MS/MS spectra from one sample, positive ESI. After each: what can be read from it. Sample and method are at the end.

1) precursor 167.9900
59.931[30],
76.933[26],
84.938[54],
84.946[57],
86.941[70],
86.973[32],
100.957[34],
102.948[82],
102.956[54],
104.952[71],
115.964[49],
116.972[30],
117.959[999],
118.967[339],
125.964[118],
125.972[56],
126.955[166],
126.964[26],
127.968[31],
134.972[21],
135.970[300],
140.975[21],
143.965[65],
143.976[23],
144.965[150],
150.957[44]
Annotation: Reads as inorganic or metal-containing ion. Confidence 0.80. tR 6.0 min.

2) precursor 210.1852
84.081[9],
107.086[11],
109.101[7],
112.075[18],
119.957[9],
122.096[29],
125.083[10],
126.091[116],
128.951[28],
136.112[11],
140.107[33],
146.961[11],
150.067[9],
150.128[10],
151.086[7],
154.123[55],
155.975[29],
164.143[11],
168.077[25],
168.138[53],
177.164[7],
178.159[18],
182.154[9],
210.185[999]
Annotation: Neutral losses: CH4O to 178.159, C3H6 to 168.138, C4H8 to 154.123. Ion C13H24NO+, likely [M+H]+ of C13H23NO; structure open. Confidence 0.89. tR 5.8 min.
Candidates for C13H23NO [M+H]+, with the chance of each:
- CC1CC(=NO)C2C(C)(C)CCCC12C: 17%
- not listed: 83%

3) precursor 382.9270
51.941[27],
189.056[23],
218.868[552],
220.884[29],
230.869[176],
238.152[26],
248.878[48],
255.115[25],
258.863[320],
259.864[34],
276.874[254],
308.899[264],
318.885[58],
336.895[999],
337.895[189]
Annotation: Reads as inorganic or metal-containing ion. Confidence 0.80. tR 5.8 min.

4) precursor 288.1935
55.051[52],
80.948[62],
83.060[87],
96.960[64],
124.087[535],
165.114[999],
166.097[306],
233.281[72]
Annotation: Formula: undetermined. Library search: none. tR 6.0 min.

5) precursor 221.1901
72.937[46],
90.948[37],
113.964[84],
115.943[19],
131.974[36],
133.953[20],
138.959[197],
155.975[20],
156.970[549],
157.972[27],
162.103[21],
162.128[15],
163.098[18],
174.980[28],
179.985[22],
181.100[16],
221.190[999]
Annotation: Reads as inorganic or metal-containing ion. Confidence 0.80. tR 5.9 min.

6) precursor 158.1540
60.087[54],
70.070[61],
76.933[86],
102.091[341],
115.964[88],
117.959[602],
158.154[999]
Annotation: Neutral losses: C4H8 to 102.091. Ion C9H20NO+, likely [M+H]+ of C9H19NO; structure open. tR 3.7 min.

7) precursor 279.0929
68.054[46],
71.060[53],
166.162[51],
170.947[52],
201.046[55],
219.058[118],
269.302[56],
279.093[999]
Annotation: Neutral losses: C6H6 to 201.046. Tentative composition C18H16OP+. tR 5.7 min.

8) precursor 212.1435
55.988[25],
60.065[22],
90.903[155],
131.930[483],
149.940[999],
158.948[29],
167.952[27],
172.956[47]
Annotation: Reads as inorganic or metal-containing ion. Confidence 0.80. tR 3.3 min.

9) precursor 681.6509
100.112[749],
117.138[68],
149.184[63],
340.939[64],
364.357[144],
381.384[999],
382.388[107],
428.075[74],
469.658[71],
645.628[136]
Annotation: [M+H]+ of C42H84N2O4; a weak lead is CCCCCCC(O)CCCCCCCCCCC(=O)NCCCCCCNC(=O)CCCCCCCCCCC(O)CCCCCC or something close to it. Likely class: Fatty Acyls. Confidence 0.57. tR 3.1 min.
Candidates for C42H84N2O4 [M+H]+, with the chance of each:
- CCCCCCC(O)CCCCCCCCCCC(=O)NCCCCCCNC(=O)CCCCCCCCCCC(O)CCCCCC: 57%
- not listed: 43%

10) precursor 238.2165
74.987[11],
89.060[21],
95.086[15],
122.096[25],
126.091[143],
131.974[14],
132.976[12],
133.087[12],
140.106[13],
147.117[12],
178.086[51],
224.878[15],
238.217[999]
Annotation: Tentative composition C15H28NO+. Confidence 0.81. tR 5.8 min.

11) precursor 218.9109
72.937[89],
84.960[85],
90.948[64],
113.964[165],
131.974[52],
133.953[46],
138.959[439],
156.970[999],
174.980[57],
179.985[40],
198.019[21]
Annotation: Reads as inorganic or metal-containing ion. Confidence 0.80. tR 6.4 min.

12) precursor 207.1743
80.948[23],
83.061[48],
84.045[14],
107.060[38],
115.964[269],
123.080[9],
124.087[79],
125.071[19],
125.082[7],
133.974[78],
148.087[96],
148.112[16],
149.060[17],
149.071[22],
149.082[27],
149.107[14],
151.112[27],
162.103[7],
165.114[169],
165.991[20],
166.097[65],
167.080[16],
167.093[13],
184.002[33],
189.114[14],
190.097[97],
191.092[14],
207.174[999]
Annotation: Tentative composition C14H23O+. The call may need more than this one scan. tR 5.9 min.

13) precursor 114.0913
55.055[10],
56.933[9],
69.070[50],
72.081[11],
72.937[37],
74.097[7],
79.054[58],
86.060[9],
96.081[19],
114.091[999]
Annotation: Neutral losses: H2O to 96.081, H2O + NH3 to 79.054, C2H2O to 72.081, CH3NO to 69.070. Tentatively Caprolactam, OC1=NCCCCC1 (C6H11NO, [M+H]+). Confidence 0.52. tR 5.7 min.
Candidates, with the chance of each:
- Caprolactam, OC1=NCCCCC1 as [M+H]+: 52%
- Aminocaproic acid, NCCCCCC(=O)O as [M+H-H2O]+: 6%
- not listed: 42%

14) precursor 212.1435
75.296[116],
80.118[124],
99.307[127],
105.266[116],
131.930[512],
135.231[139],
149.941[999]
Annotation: Reads as inorganic or metal-containing ion. Confidence 0.80. tR 4.1 min.

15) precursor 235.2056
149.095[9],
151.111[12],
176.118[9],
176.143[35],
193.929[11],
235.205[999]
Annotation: Tentative composition C16H27O+. This scan alone may not settle the call. tR 5.9 min.

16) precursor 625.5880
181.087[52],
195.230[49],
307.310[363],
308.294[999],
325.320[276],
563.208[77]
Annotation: [M+H]+ of C38H76N2O4; a weak lead is CCCCCCC(O)CCCCCCCCCCC(=O)NCCNC(=O)CCCCCCCCCCC(O)CCCCCC or something close to it. Likely class: Fatty Acyls. Confidence 0.54. tR 3.0 min.
Candidates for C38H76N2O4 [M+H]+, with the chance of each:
- CCCCCCC(O)CCCCCCCCCCC(=O)NCCNC(=O)CCCCCCCCCCC(O)CCCCCC: 54%
- not listed: 46%

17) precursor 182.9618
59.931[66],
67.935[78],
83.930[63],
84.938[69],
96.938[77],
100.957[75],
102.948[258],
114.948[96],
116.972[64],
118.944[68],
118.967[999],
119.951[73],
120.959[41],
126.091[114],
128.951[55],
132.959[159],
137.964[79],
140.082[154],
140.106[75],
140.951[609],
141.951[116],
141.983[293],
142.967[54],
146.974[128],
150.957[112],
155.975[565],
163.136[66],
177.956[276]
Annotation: Reads as inorganic or metal-containing ion. Confidence 0.80. tR 5.8 min.

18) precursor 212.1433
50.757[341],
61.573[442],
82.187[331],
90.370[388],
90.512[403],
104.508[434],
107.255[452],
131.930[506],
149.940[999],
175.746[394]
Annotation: Reads as inorganic or metal-containing ion. Confidence 0.80. tR 4.8 min.

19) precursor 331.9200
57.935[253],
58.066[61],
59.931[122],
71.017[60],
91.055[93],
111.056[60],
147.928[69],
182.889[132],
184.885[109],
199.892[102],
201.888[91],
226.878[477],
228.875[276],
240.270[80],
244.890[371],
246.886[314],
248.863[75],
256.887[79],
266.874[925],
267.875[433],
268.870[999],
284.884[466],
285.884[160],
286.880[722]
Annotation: Reads as inorganic or metal-containing ion. Confidence 0.80. tR 6.1 min.

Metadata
Acquired on: Q Exactive
Run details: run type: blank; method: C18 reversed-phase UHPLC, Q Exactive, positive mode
Project: SEED - Rat Cecum
Keywords: SEED, CMI, rat, cecum
MassIVE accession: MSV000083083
